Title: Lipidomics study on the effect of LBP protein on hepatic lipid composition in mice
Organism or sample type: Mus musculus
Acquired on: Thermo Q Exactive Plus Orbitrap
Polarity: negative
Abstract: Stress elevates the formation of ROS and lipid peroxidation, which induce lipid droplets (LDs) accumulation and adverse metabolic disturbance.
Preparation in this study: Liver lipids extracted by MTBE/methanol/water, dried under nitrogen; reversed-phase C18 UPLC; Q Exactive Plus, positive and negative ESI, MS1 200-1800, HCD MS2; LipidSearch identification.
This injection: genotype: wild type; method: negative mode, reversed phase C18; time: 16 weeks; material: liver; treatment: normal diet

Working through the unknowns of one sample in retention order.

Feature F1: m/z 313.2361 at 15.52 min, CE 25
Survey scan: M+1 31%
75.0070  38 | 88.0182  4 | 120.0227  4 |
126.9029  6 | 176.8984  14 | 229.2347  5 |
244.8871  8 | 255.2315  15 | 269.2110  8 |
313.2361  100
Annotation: Tentative composition C18H33O4-.

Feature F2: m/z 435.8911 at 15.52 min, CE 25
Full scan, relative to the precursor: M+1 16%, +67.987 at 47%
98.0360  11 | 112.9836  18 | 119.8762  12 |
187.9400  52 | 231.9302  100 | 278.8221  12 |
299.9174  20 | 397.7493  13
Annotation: Likely inorganic or metal-containing ion. (p = 0.80)

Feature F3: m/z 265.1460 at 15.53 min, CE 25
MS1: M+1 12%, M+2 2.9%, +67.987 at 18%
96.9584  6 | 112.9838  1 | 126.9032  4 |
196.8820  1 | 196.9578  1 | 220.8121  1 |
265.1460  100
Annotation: Likely inorganic or metal-containing ion. (p = 0.80)

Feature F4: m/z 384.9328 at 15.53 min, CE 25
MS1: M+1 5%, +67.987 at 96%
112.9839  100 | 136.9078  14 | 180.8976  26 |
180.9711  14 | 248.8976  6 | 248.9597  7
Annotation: Likely inorganic or metal-containing ion. (p = 0.80)

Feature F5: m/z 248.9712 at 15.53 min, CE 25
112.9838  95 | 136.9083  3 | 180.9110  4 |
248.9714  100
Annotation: Likely inorganic or metal-containing ion. A better scan would help confirm this. (p = 0.78) The spectrum may be mixed.

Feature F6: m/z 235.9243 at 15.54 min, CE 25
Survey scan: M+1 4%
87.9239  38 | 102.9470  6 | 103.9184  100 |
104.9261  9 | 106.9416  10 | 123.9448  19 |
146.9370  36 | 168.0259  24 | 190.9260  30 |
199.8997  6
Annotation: Likely inorganic or metal-containing ion. (p = 0.80)

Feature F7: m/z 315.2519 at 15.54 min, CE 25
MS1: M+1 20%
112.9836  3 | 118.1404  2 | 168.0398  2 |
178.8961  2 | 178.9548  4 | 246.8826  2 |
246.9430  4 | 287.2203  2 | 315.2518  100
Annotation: Tentative composition C18H35O4-. A better scan would help confirm this.

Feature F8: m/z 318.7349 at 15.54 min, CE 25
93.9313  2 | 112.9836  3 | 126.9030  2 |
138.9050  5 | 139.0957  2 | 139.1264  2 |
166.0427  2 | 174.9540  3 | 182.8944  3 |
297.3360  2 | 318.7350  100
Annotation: Likely inorganic or metal-containing ion. (p = 0.80)

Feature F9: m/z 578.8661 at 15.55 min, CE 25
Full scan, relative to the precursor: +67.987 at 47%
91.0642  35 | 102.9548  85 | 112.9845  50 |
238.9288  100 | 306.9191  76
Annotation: Likely inorganic or metal-containing ion. (p = 0.80)

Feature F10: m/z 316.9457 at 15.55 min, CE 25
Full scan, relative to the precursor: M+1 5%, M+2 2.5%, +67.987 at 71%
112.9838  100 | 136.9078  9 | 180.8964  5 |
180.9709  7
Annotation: Likely inorganic or metal-containing ion. (p = 0.80)

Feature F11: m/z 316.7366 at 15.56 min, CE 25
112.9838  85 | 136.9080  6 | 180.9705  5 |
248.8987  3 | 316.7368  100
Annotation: Likely inorganic or metal-containing ion. (p = 0.80) The spectrum may be mixed.

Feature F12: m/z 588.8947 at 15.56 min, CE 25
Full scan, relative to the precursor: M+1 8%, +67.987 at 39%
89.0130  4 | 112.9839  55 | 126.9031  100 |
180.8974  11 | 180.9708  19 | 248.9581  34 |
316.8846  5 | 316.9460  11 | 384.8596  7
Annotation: Likely inorganic or metal-containing ion. (p = 0.80)

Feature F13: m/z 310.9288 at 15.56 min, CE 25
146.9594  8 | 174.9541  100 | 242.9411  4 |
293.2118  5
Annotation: Likely inorganic or metal-containing ion. (p = 0.80) The spectrum may be mixed.

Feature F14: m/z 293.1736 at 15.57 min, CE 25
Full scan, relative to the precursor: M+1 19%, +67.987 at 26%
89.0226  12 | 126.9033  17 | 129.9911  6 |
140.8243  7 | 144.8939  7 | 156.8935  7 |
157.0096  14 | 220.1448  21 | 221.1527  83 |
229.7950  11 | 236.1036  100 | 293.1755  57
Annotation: Ranked ion formulas (unconfirmed): C17H25O4- (49% of fragment height).

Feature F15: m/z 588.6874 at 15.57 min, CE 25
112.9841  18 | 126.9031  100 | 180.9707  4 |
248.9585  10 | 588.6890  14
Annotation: Likely inorganic or metal-containing ion. (p = 0.80) The spectrum may be mixed.

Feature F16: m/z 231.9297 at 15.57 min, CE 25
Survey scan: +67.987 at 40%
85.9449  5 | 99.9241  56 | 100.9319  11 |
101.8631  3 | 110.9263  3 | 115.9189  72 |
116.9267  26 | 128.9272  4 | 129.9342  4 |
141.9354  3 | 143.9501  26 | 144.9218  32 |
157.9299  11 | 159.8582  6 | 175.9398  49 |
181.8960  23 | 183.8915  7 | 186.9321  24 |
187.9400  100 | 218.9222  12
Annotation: Likely inorganic or metal-containing ion. (p = 0.80)
